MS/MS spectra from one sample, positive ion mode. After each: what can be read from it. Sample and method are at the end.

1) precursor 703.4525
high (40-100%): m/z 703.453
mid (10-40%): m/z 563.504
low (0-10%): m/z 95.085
Ion formula probably C42H64NaO7+. This ion alone may not settle the call. RT 1194 s.

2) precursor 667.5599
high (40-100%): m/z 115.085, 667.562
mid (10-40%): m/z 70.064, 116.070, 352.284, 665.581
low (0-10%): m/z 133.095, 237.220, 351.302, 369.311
Likely formula C39H74N2O6 ([M+H]+, ion C39H75N2O6+). Class: Carboxylic acids and derivatives. Estimated probability 0.87. RT 1262 s.
Assigned peaks: 667.562: precursor | 369.311: C21H41N2O3+ | 352.284: C21H38NO3+ | 351.302: C26H39+ | 237.220: C16H29O+ | 133.095: C5H13N2O2+ | 116.070: C5H10NO2+ | 115.085: C5H11N2O+ | 70.064: C4H8N+
Possible structures for C39H74N2O6 [M+H]+ (probability): 0.11 CCCCCCC=CCCCCCCCC(O)CC(=O)OC(CCCCCCCCCCCCC)CC(=O)NC(CCCN)C(=O)O (in silico) | 0.89 something else

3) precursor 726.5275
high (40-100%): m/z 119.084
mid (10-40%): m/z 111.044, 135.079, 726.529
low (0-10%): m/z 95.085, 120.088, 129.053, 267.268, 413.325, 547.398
By mass alone: 119.084 C9H11+, 95.085 C7H11+. Candidate ion formulas, none certain: C44H72NO7+ (score 0.46, explains 95%). RT 1194 s.

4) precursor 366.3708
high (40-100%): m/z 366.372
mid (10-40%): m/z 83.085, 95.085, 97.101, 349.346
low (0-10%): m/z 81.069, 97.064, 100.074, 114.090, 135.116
Likely formula C24H47NO ([M+H]+, ion C24H48NO+). Class: Fatty Acyls. Estimated probability 0.94. RT 1146 s.
Assigned peaks: 366.372: precursor | 349.346: C24H45O+ | 135.116: C10H15+ | 114.090: C6H12NO+ | 100.074: C5H10NO+ | 97.101: C7H13+ | 97.064: C6H9O+ | 95.085: C7H11+ | 83.085: C6H11+ | 81.069: C6H9+

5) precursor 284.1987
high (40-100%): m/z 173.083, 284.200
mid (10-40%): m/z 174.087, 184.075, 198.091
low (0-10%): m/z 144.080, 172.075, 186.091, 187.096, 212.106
Tentatively 3-methyl-2-[(E)-non-2-enyl]-1H-quinolin-4-one, CCCCCCC=CCc1[nH]c2ccccc2c(=O)c1C (C19H25NO, [M+H]+). Estimated probability 0.62. RT 1169 s.
Assigned peaks: 284.200: precursor | 212.106: C14H14NO+ | 198.091: C13H12NO+ | 186.091: C12H12NO+ | 184.075: C12H10NO+ | 173.083: C11H11NO+• | 172.075: C11H10NO+ | 144.080: C10H10N+
Possible structures for C19H25NO [M+H]+ (probability): 0.62 3-methyl-2-[(E)-non-2-enyl]-1H-quinolin-4-one, CCCCCCC=CCc1[nH]c2ccccc2c(=O)c1C | 0.06 2-methyl-3-[(Z)-non-2-enyl]-1H-quinolin-4-one, CCCCCCC=CCc1c(C)[nH]c2ccccc2c1=O | 0.32 something else

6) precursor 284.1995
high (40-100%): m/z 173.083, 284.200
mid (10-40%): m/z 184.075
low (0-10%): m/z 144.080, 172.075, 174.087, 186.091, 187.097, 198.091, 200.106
Tentatively 3-methyl-2-[(E)-non-2-enyl]-1H-quinolin-4-one, CCCCCCC=CCc1[nH]c2ccccc2c(=O)c1C (C19H25NO, [M+H]+). Class: Quinolines and derivatives. Estimated probability 0.62. RT 1336 s.
Assigned peaks: 284.200: precursor | 200.106: C13H14NO+ | 198.091: C13H12NO+ | 186.091: C12H12NO+ | 184.075: C12H10NO+ | 173.083: C11H11NO+• | 172.075: C11H10NO+ | 144.080: C10H10N+
Possible structures for C19H25NO [M+H]+ (probability): 0.62 3-methyl-2-[(E)-non-2-enyl]-1H-quinolin-4-one, CCCCCCC=CCc1[nH]c2ccccc2c(=O)c1C | 0.06 2-methyl-3-[(Z)-non-2-enyl]-1H-quinolin-4-one, CCCCCCC=CCc1c(C)[nH]c2ccccc2c1=O | 0.32 something else

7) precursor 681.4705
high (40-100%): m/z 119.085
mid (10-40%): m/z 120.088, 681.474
Ion formula probably C42H65O7+. This ion alone may not settle the call. Estimated probability 0.58. RT 1206 s.
Assigned peaks: 681.474: precursor | 119.085: C9H11+

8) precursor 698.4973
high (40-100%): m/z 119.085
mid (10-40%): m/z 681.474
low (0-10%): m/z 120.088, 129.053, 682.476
Likely formula C42H64O7 ([M+NH4]+, ion C42H68NO7+). Estimated probability 0.72. RT 1206 s.
Assigned peaks: 129.053: C6H9O3+ | 119.085: C9H11+
Possible structures for C42H64O7 [M+NH4]+ (probability): 0.33 CCCCCCCCCCCCCCCCCC(=O)OCC(O)C1OC(c2ccc(C)c(C)c2)OC2COC(c3ccc(C)c(C)c3)OC21 | 0.67 something else

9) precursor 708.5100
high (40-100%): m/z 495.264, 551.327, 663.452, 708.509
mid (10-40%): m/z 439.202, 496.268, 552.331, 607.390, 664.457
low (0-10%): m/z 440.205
Ion formula probably C37H75NO9P+. A better scan would help confirm this. RT 1362 s.

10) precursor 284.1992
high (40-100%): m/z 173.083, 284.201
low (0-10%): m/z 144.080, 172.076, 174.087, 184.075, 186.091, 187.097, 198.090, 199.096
Tentatively 3-methyl-2-[(E)-non-2-enyl]-1H-quinolin-4-one, CCCCCCC=CCc1[nH]c2ccccc2c(=O)c1C (C19H25NO, [M+H]+). Class: Quinolines and derivatives. Estimated probability 0.62. RT 1306 s.
Assigned peaks: 284.201: precursor | 198.090: C13H12NO+ | 186.091: C12H12NO+ | 184.075: C12H10NO+ | 173.083: C11H11NO+• | 172.076: C11H10NO+ | 144.080: C10H10N+
Possible structures for C19H25NO [M+H]+ (probability): 0.62 3-methyl-2-[(E)-non-2-enyl]-1H-quinolin-4-one, CCCCCCC=CCc1[nH]c2ccccc2c(=O)c1C | 0.06 2-methyl-3-[(Z)-non-2-enyl]-1H-quinolin-4-one, CCCCCCC=CCc1c(C)[nH]c2ccccc2c1=O | 0.32 something else

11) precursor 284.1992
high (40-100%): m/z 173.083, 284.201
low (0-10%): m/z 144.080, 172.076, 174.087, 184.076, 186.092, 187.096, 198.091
Tentatively 3-methyl-2-[(E)-non-2-enyl]-1H-quinolin-4-one, CCCCCCC=CCc1[nH]c2ccccc2c(=O)c1C (C19H25NO, [M+H]+). Estimated probability 0.62. RT 1276 s.
Assigned peaks: 284.201: precursor | 198.091: C13H12NO+ | 186.092: C12H12NO+ | 184.076: C12H10NO+ | 173.083: C11H11NO+• | 144.080: C10H10N+
Possible structures for C19H25NO [M+H]+ (probability): 0.62 3-methyl-2-[(E)-non-2-enyl]-1H-quinolin-4-one, CCCCCCC=CCc1[nH]c2ccccc2c(=O)c1C | 0.06 2-methyl-3-[(Z)-non-2-enyl]-1H-quinolin-4-one, CCCCCCC=CCc1c(C)[nH]c2ccccc2c1=O | 0.32 something else

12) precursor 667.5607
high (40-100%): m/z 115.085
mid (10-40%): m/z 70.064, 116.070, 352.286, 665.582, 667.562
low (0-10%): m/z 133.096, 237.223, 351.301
Likely formula C39H74N2O6 ([M+H]+, ion C39H75N2O6+). Class: Carboxylic acids and derivatives. Estimated probability 0.86. RT 1211 s.
Assigned peaks: 667.562: precursor | 352.286: C24H36N2+• | 133.096: C5H13N2O2+ | 116.070: C5H10NO2+ | 115.085: C5H11N2O+ | 70.064: C4H8N+
Possible structures for C39H74N2O6 [M+H]+ (probability): 0.11 CCCCCCC=CCCCCCCCC(O)CC(=O)OC(CCCCCCCCCCCCC)CC(=O)NC(CCCN)C(=O)O (in silico) | 0.89 something else

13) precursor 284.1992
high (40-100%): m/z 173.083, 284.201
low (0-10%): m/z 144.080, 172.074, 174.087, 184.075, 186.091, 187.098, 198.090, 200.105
Tentatively 3-methyl-2-[(E)-non-2-enyl]-1H-quinolin-4-one, CCCCCCC=CCc1[nH]c2ccccc2c(=O)c1C (C19H25NO, [M+H]+). Class: Quinolines and derivatives. Estimated probability 0.62. RT 1200 s.
Assigned peaks: 284.201: precursor | 200.105: C13H14NO+ | 198.090: C13H12NO+ | 186.091: C12H12NO+ | 184.075: C12H10NO+ | 173.083: C11H11NO+• | 172.074: C11H10NO+ | 144.080: C10H10N+
Possible structures for C19H25NO [M+H]+ (probability): 0.62 3-methyl-2-[(E)-non-2-enyl]-1H-quinolin-4-one, CCCCCCC=CCc1[nH]c2ccccc2c(=O)c1C | 0.06 2-methyl-3-[(Z)-non-2-enyl]-1H-quinolin-4-one, CCCCCCC=CCc1c(C)[nH]c2ccccc2c1=O | 0.32 something else

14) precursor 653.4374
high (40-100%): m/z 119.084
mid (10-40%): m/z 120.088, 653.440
Ion formula probably C40H61O7+. This ion alone may not settle the call. Estimated probability 0.75. RT 1159 s.
Assigned peaks: 653.440: precursor | 119.084: C9H11+

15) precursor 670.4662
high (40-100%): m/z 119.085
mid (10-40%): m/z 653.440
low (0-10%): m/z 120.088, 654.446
Ion formula probably C40H64NO7+. Estimated probability 0.77. RT 1161 s.
Assigned peaks: 653.440: C40H61O7+ | 119.085: C9H11+

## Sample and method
Organism or sample type: Burkholderia
Instrument: impact
Strain: Burkholderia thailandensis E264
Extract: ethyl acetate
Time: 48 h
Medium: LB
Title: Burkholderia trimethoprim LB
Accession: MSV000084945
